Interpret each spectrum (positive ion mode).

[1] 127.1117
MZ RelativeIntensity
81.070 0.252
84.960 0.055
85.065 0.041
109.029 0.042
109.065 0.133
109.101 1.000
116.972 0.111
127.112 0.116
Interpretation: Low-mass fragments fit 109.101 C8H13+, 81.070 C6H9+. Eluted at 7.3 min.

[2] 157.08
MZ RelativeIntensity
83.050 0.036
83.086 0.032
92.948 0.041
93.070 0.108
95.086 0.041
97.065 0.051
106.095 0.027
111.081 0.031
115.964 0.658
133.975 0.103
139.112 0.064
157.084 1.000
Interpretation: Low-mass fragments fit 95.086 C7H11+, 93.070 C7H9+. Eluted at 7.3 min.

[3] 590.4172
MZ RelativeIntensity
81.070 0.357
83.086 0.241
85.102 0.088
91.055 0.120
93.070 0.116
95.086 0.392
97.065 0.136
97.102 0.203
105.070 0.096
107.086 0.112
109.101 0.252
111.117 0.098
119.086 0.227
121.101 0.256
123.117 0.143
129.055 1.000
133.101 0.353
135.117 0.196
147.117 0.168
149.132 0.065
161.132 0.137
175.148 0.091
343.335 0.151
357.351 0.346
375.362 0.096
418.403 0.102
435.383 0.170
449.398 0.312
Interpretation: Low-mass fragments fit 161.132 C12H17+, 149.132 C11H17+, 147.117 C11H15+, 135.117 C10H15+, 133.101 C10H13+, 123.117 C9H15+, 121.101 C9H13+, 119.086 C9H11+, 111.117 C8H15+, 109.101 C8H13+, 107.086 C8H11+, 105.070 C8H9+, 97.102 C7H13+, 97.065 C6H9O+, 95.086 C7H11+, 93.070 C7H9+, 91.055 C7H7+, 85.102 C6H13+, 83.086 C6H11+, 81.070 C6H9+. Eluted at 7.3 min.

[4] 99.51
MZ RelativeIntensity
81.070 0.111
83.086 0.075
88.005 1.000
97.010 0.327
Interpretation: No annotation. Eluted at 7.3 min.

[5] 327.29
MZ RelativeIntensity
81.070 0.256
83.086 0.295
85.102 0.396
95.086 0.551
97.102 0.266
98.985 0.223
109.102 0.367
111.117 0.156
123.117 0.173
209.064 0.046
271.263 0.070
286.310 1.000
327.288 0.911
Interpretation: Low-mass fragments fit 123.117 C9H15+, 111.117 C8H15+, 109.102 C8H13+, 97.102 C7H13+, 95.086 C7H11+, 85.102 C6H13+, 83.086 C6H11+, 81.070 C6H9+. Eluted at 7.3 min.

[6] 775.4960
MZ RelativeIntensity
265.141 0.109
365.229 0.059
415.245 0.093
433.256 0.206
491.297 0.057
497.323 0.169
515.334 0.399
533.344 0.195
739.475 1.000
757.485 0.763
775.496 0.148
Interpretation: No annotation. Eluted at 7.3 min.

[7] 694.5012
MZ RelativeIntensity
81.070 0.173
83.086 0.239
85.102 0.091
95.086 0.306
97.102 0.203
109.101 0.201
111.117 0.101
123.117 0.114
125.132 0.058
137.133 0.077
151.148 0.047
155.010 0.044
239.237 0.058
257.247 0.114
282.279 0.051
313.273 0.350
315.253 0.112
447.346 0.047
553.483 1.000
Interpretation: Low-mass fragments fit 137.133 C10H17+, 125.132 C9H17+, 123.117 C9H15+, 111.117 C8H15+, 109.101 C8H13+, 97.102 C7H13+, 95.086 C7H11+, 85.102 C6H13+, 83.086 C6H11+, 81.070 C6H9+. Eluted at 7.3 min.

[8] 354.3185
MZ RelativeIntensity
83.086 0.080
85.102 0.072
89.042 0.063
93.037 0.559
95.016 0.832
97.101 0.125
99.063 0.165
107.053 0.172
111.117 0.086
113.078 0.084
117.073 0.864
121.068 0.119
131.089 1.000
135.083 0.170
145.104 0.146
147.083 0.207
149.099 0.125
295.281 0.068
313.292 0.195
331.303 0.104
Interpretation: Low-mass fragments fit 111.117 C8H15+, 97.101 C7H13+, 85.102 C6H13+, 83.086 C6H11+. Eluted at 7.3 min.

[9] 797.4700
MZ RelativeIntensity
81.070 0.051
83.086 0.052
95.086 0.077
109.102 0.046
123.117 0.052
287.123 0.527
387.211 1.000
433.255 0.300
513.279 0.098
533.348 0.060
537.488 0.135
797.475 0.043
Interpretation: Low-mass fragments fit 123.117 C9H15+, 95.086 C7H11+, 83.086 C6H11+, 81.070 C6H9+. Eluted at 7.3 min.

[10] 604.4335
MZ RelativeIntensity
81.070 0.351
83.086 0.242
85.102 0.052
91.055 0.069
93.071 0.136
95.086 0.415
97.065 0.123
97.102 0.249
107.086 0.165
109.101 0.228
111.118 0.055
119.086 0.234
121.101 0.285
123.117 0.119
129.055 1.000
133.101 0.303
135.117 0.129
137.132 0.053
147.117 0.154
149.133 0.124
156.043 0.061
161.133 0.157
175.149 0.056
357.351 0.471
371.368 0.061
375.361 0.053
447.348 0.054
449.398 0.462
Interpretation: Low-mass fragments fit 161.133 C12H17+, 149.133 C11H17+, 147.117 C11H15+, 137.132 C10H17+, 135.117 C10H15+, 133.101 C10H13+, 129.055 C6H9O3+, 123.117 C9H15+, 121.101 C9H13+, 119.086 C9H11+, 111.118 C8H15+, 109.101 C8H13+, 107.086 C8H11+, 97.102 C7H13+, 97.065 C6H9O+, 95.086 C7H11+, 93.071 C7H9+, 91.055 C7H7+, 85.102 C6H13+, 83.086 C6H11+, 81.070 C6H9+. Eluted at 7.4 min.

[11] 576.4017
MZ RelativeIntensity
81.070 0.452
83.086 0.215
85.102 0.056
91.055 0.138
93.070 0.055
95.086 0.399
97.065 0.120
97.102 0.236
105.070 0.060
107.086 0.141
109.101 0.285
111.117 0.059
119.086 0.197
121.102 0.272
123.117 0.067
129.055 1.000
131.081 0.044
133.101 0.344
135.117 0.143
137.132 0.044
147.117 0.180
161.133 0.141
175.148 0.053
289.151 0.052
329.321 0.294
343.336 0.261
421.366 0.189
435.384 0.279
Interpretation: Low-mass fragments fit 161.133 C12H17+, 147.117 C11H15+, 135.117 C10H15+, 133.101 C10H13+, 123.117 C9H15+, 121.102 C9H13+, 119.086 C9H11+, 111.117 C8H15+, 109.101 C8H13+, 107.086 C8H11+, 105.070 C8H9+, 97.102 C7H13+, 95.086 C7H11+, 93.070 C7H9+, 91.055 C7H7+, 85.102 C6H13+, 83.086 C6H11+, 81.070 C6H9+. Eluted at 7.4 min.

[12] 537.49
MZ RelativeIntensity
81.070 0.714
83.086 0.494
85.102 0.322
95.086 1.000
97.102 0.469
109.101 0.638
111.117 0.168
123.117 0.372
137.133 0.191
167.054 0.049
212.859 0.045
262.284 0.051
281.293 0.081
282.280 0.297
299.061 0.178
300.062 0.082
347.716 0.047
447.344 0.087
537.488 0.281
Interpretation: Low-mass fragments fit 137.133 C10H17+, 123.117 C9H15+, 111.117 C8H15+, 109.101 C8H13+, 97.102 C7H13+, 95.086 C7H11+, 85.102 C6H13+, 83.086 C6H11+, 81.070 C6H9+. Eluted at 7.4 min.

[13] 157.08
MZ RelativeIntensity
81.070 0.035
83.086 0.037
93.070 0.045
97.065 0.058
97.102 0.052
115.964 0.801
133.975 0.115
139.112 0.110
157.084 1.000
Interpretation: Low-mass fragments fit 97.102 C7H13+, 93.070 C7H9+. Eluted at 7.4 min.

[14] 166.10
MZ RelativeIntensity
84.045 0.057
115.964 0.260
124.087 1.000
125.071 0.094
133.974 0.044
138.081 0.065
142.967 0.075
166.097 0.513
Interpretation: Low-mass fragments fit 84.045 C4H6NO+. Eluted at 7.4 min.

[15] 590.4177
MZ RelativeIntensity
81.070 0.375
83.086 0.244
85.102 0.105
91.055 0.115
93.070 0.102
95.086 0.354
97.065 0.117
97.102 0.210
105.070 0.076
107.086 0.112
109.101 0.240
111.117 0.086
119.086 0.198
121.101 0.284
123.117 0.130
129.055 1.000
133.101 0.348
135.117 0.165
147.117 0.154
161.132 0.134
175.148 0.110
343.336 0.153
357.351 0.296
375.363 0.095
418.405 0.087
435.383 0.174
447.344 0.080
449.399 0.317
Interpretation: Low-mass fragments fit 161.132 C12H17+, 147.117 C11H15+, 135.117 C10H15+, 133.101 C10H13+, 123.117 C9H15+, 121.101 C9H13+, 119.086 C9H11+, 111.117 C8H15+, 109.101 C8H13+, 107.086 C8H11+, 105.070 C8H9+, 97.102 C7H13+, 97.065 C6H9O+, 95.086 C7H11+, 93.070 C7H9+, 91.055 C7H7+, 85.102 C6H13+, 83.086 C6H11+, 81.070 C6H9+. Eluted at 7.4 min.

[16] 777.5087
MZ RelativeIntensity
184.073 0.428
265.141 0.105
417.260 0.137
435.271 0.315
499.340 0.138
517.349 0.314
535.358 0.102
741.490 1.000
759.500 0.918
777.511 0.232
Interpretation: Not annotated. Eluted at 7.4 min.

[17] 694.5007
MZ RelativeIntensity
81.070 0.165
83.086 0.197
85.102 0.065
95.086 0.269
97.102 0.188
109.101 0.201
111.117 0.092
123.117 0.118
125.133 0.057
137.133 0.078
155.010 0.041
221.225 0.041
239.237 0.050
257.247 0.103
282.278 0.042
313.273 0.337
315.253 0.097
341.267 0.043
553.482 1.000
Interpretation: Low-mass fragments fit 137.133 C10H17+, 125.133 C9H17+, 123.117 C9H15+, 111.117 C8H15+, 109.101 C8H13+, 97.102 C7H13+, 95.086 C7H11+, 85.102 C6H13+, 83.086 C6H11+, 81.070 C6H9+. Eluted at 7.4 min.

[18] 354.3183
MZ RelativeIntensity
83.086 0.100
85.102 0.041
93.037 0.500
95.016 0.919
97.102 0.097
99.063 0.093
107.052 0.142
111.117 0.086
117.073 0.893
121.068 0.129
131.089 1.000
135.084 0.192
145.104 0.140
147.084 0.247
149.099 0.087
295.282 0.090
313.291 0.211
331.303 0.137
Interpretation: Low-mass fragments fit 111.117 C8H15+, 97.102 C7H13+, 83.086 C6H11+. Eluted at 7.4 min.

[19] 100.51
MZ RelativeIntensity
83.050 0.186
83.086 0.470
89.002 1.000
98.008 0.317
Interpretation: Unknown. Eluted at 7.4 min.

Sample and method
Source: Streptomyces albus
Acquired on: Q Exactive
Preparation in this study: Grown on ISP2 agar for 6 days; extracted with butanol or methanol; analysed on a Q Exactive.
Sample metadata: time: 6 days; strain: ATCC 21838; medium: ISP2 agar; extract: methanol
Study: Streptomyces albus ATCC 21838
Accession: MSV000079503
